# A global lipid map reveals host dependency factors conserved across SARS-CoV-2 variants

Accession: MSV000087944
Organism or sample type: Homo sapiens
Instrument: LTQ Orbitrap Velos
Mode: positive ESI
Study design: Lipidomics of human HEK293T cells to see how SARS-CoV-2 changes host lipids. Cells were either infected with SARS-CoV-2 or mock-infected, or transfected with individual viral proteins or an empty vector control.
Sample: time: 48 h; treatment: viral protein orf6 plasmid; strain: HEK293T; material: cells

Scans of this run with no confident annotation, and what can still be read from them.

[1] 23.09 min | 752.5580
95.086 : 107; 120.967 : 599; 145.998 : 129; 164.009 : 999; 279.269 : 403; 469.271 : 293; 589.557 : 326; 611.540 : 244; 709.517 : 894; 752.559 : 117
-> Ion formula probably C41H80NNaO7P+. This scan alone may not settle the call. Confidence 0.90.
Fragment ions: m/z 752.559 C41H80NNaO7P+ (precursor); m/z 709.517 C39H75NaO7P+ loss of C2H5N; m/z 611.540 C39H72NaO3+; m/z 589.557 C39H73O3+; m/z 469.271 C23H43NaO6P+; m/z 279.269 C19H35O+; m/z 164.009 C2H8NNaO4P+; m/z 145.998 C2H6NNaO3P+; m/z 95.086 C7H11+

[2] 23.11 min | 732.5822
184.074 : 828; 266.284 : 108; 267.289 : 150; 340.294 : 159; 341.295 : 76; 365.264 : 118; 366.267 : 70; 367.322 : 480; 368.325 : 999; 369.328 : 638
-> Ion formula probably C41H81NO7P+. The selected precursor is its M+2 isotope peak. Confidence 0.85.

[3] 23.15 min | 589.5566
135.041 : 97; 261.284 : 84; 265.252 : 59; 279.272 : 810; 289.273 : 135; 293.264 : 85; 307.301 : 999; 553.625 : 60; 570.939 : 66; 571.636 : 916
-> Ion formula probably C39H73O3+. Much of the strong signal is not assigned to this ion.

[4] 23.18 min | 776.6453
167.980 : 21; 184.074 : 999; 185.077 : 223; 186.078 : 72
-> Probably PC O-36:1, C44H88NO7P, as [M+H]+. The selected precursor is its M+2 isotope peak. Confidence 0.78.

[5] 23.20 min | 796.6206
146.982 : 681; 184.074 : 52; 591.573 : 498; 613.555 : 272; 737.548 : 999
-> Ion formula probably C44H88NNaO7P+. Confidence 0.80.
Fragment ions: m/z 737.548 C41H79NaO7P+ loss of C3H9N; m/z 591.573 C39H75O3+; m/z 146.982 C2H5NaO4P+

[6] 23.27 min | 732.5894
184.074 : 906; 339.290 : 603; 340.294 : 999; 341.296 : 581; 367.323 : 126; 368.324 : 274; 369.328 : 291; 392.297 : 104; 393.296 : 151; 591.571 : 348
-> Ion formula probably C41H83NO7P+. Confidence 0.81.
Fragment ions: m/z 591.571 C39H75O3+; m/z 392.297 C27H38NO+; m/z 367.323 C26H41N+•; m/z 339.290 C21H39O3+; m/z 184.074 C5H15NO4P+

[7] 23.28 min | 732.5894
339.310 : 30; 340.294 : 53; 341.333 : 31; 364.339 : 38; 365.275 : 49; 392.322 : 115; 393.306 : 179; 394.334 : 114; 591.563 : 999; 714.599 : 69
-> C41H83NO7P+; most likely C41H82NO7P as [M+H]+. No structure assigned. Likely class: Glycerophospholipids. This scan alone may not settle the call. Confidence 0.75.
Fragment ions: m/z 394.334 C24H44NO3+

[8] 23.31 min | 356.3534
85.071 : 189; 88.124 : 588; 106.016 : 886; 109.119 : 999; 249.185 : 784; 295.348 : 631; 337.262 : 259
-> Ion formula probably C22H46NO2+. Much of the strong signal is not assigned to this ion.
